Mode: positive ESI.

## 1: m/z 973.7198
DOMINANT (> 30 %): [973.7247 [C63H98NaO6+ (precursor)] 645.4849]
INTERMEDIATE (5–30 %): [623.5024 717.4838 [C47H66NaO4+] 351.2291 [C22H32NaO2+] 695.5038]
MINOR (≤ 5 %): [91.0542 [C7H7+] 131.0854 [C10H11+] 646.4889 95.0855 [C7H11+] 119.0855 [C9H11+] 109.1009 [C8H13+] 105.0699 [C8H9+] 93.0698 [C7H9+] 117.0698 145.1009 159.1166 107.0853 239.2365]
Interpretation: Ion formula probably C63H98NaO6+. Retention time: 69.0 min.

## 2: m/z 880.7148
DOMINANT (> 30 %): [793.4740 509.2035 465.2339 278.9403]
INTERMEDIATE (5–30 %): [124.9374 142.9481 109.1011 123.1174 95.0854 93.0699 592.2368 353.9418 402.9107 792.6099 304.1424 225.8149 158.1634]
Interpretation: Small ions: 123.1174 C9H15+, 109.1011 C8H13+, 95.0854 C7H11+, 93.0699 C7H9+. Retention time: 69.2 min.

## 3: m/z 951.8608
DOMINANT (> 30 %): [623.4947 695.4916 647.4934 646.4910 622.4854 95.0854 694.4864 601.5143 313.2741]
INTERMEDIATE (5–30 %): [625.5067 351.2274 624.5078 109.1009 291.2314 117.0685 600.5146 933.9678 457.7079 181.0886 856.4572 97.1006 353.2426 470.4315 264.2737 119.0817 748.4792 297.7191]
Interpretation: Small ions: 119.0817 C4H11N2O2+, 109.1009 C8H13+, 97.1006 C7H13+, 95.0854 C7H11+. Retention time: 69.5 min.

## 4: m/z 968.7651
DOMINANT (> 30 %): [623.5448]
INTERMEDIATE (5–30 %): [951.7328 695.6167 [C43H83O6+]]
MINOR (≤ 5 %): [313.1860 625.5822 949.9514]
Interpretation: Ion formula probably C63H102NO6+. Retention time: 68.9 min.

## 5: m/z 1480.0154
DOMINANT (> 30 %): [274.9689 [C3H10NaO9P2+] 603.5341]
INTERMEDIATE (5–30 %): [256.9583 [C3H8NaO8P2+] 265.2525 [C18H33O+] 95.0854 [C7H11+]]
MINOR (≤ 5 %): [121.1009 [C9H13+] 604.5413 109.1010 [C8H13+] 602.5221 176.9919 601.5222 247.2419 135.1167 97.1011 877.5008]
Interpretation: Ion C81H150NaO17P2+, likely [M+Na]+ of C81H150O17P2; structure open. Class: Glycerophospholipids. Retention time: 69.2 min.

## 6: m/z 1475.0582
DOMINANT (> 30 %): [274.9691]
INTERMEDIATE (5–30 %): [1297.3209 278.9401 575.5032 603.5450 256.9591 1438.9541 577.5212 121.1014 [C9H13+] 329.6951 557.2029 1213.7078 390.0060 646.1354 747.8566 632.0001 612.4734 544.9266 131.0512 338.2148 225.1707 185.1121]
Interpretation: Ion formula probably C81H154NO17P2+. This scan alone may not settle the call. Retention time: 69.6 min.

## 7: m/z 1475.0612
DOMINANT (> 30 %): [274.9691]
INTERMEDIATE (5–30 %): [1298.1136 575.4977 278.9411 95.0858 [C7H11+] 576.5075 296.9521 278.2787 1090.8102 256.9573 917.5822 1263.6304 1146.5868 677.5172 925.3771 1320.6497 122.8756 692.6599 578.5134 296.3115 203.1886 569.9662 229.9649]
MINOR (≤ 5 %): [247.2180 90.9496 139.8346 247.2334]
Interpretation: Ion formula probably C81H154NO17P2+. Class: Glycerophospholipids. Retention time: 68.5 min.

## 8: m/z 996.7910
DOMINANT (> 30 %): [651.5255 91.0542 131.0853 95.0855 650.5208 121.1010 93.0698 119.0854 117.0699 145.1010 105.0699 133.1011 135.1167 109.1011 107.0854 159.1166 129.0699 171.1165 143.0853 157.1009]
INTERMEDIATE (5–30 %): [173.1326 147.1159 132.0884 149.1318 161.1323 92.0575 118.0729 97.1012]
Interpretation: Composition C65H104NO6+; not identified further. Class: Glycerolipids. The selected precursor is its M+2 isotope peak. Retention time: 69.2 min.

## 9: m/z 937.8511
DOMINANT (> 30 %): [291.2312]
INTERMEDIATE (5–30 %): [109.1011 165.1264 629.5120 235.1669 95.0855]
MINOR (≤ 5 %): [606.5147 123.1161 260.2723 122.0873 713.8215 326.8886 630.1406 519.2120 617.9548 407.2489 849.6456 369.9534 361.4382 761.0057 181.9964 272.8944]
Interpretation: Small ions: 109.1011 C8H13+, 95.0855 C7H11+. Retention time: 69.0 min.

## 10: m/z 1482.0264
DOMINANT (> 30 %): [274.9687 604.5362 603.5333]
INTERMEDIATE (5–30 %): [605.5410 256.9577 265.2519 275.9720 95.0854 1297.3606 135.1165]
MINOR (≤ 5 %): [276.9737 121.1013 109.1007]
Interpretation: Ion formula probably C81H150NaO17P2+. Class: Glycerophospholipids. The selected precursor is its M+2 isotope peak. Retention time: 68.6 min.

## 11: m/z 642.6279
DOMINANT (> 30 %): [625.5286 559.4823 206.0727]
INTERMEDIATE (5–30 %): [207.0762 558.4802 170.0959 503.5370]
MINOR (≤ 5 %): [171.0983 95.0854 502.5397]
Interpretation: Ion formula probably C40H82NO4+. The selected precursor is its M+2 isotope peak. Retention time: 69.7 min.

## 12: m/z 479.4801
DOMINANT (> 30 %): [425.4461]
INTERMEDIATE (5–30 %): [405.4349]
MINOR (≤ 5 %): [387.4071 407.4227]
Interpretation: Ion formula probably C32H63O2+. This scan alone may not settle the call. Retention time: 68.5 min.

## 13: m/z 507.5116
DOMINANT (> 30 %): [507.5125 [C34H67O2+ (precursor)] 453.4659 [C30H61O2+ (loss of C4H6)] 95.0855 [C7H11+] 97.1010 [C7H13+]]
INTERMEDIATE (5–30 %): [109.1010 [C8H13+] 111.1167 [C8H15+] 123.1166 [C9H15+] 135.1166 [C10H15+] 139.1115 [C9H15O+] 149.1322 [C11H17+] 121.1010 [C9H13+] 137.1323 [C10H17+] 125.1323 [C9H17+] 163.1480 [C12H19+] 167.1424 [C11H19O+] 153.1268 [C10H17O+] 103.0754 [C5H11O2+] 243.0173 271.0475]
MINOR (≤ 5 %): [125.0957 [C8H13O+] 177.1630 [C13H21+] 433.4374 93.0702 [C7H9+] 97.0648 [C6H9O+] 151.1479 [C11H19+] 115.0751 [C6H11O2+] 111.0802 [C7H11O+] 107.0850 [C8H11+]]
Interpretation: Ion formula probably C34H67O2+. Retention time: 69.3 min.

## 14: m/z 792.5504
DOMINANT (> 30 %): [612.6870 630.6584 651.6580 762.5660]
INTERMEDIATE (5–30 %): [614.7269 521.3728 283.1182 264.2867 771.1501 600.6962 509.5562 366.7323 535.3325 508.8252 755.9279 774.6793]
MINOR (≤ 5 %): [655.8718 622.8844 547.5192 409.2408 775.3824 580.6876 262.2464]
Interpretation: Ion formula probably C45H79NO8P+. Retention time: 69.0 min.

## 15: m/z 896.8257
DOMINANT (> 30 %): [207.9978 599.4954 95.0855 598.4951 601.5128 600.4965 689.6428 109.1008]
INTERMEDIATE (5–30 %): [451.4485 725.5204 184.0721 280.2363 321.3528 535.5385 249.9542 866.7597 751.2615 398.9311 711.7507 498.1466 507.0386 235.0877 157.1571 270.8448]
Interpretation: Small ions: 109.1008 C8H13+, 95.0855 C7H11+. Retention time: 68.8 min.

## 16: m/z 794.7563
DOMINANT (> 30 %): [264.2685 [C18H34N+]]
INTERMEDIATE (5–30 %): [184.0732 [C9H12O4+•] 653.5302 689.0771 600.4236 711.1274 647.8523 106.0090 270.9496 382.1173 273.9864]
Interpretation: Ion formula probably C50H100NO5+. Retention time: 69.0 min.

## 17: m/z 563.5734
DOMINANT (> 30 %): [563.5764 [C38H75O2+ (precursor)] 509.5292 [C34H69O2+ (loss of C4H6)] 95.0856 [C7H11+] 97.1012 [C7H13+]]
INTERMEDIATE (5–30 %): [109.1012 [C8H13+] 123.1168 [C9H15+] 111.1169 [C8H15+] 510.5317 139.1116 [C9H15O+] 135.1168 [C10H15+] 149.1324 [C11H17+] 153.1273 [C10H17O+] 163.1480 [C12H19+] 125.0960 [C8H13O+] 137.1324 [C10H17+] 121.1012 [C9H13+] 167.1429 [C11H19O+] 103.0754 [C5H11O2+] 125.1324 [C9H17+] 181.1585 [C12H21O+] 177.1637 [C13H21+]]
MINOR (≤ 5 %): [191.1793 [C14H23+] 489.5027 [C34H65O+ (loss of C4H10O)] 195.1743 [C13H23O+] 115.0754 [C6H11O2+] 111.0805 [C7H11O+] 151.1480 [C11H19+] 97.0648 [C6H9O+]]
Interpretation: Ion formula probably C38H75O2+. This ion alone may not settle the call. Retention time: 68.9 min.

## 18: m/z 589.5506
DOMINANT (> 30 %): [589.5528 [C37H74NaO3+ (precursor)]]
INTERMEDIATE (5–30 %): [95.0853 [C7H11+] 109.1012 [C8H13+] 123.1163 [C9H15+] 97.1012 [C7H13+] 135.1169 [C10H15+] 111.1165 [C8H15+] 121.1012 [C9H13+]]
MINOR (≤ 5 %): [151.1483 [C11H19+] 137.1320 [C10H17+] 198.0919 433.8068 443.0022 476.2088 115.9453 292.1696 539.9358 352.9706]
Interpretation: Ion formula probably C37H74NaO3+. This ion alone may not settle the call. Retention time: 68.5 min.

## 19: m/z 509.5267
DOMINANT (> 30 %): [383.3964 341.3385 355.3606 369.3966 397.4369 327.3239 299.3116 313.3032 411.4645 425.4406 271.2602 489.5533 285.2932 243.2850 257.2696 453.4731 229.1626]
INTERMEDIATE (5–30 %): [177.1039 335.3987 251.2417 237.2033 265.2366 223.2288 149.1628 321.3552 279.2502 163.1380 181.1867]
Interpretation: Ion formula probably C34H69O2+. This scan alone may not settle the call. Some main peaks are unassigned, so the spectrum may be mixed. Retention time: 69.0 min.

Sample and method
Source: Mus musculus
Mass spectrometer: LTQ Orbitrap Velos
Time: 4 days
Material: brain cortex
Strain: C57BL/6J
Treatment: mock (PBS)
Extract: MPLEx chloroform/methanol, lipid phase
Method: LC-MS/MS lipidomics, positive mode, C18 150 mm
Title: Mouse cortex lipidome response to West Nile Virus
Keywords: omics, lipidomics, WNV
Accession: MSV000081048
